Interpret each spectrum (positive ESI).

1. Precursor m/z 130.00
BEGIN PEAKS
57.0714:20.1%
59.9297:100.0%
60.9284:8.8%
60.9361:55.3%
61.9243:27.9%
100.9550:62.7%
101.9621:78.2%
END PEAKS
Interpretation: Reads as inorganic or metal-containing ion. Estimated probability 0.80. RT 14.9 min.

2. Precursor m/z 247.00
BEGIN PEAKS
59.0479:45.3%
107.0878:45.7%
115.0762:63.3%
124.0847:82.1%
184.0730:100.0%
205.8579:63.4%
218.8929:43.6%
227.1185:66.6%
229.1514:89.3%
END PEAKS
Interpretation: Reads as inorganic or metal-containing ion. This scan alone may not settle the call. Estimated probability 0.78. RT 14.9 min.

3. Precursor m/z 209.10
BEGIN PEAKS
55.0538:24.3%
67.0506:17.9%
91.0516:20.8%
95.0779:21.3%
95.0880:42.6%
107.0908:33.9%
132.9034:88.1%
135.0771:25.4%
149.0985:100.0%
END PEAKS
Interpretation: Reads as inorganic or metal-containing ion. This scan alone may not settle the call. Estimated probability 0.78. RT 14.9 min.

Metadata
Sample origin: Mus musculus
Acquired on: ABI Sciex 5600 TripleTOF
Treatment: untreated control
Genotype: wild type
Material: serum
Run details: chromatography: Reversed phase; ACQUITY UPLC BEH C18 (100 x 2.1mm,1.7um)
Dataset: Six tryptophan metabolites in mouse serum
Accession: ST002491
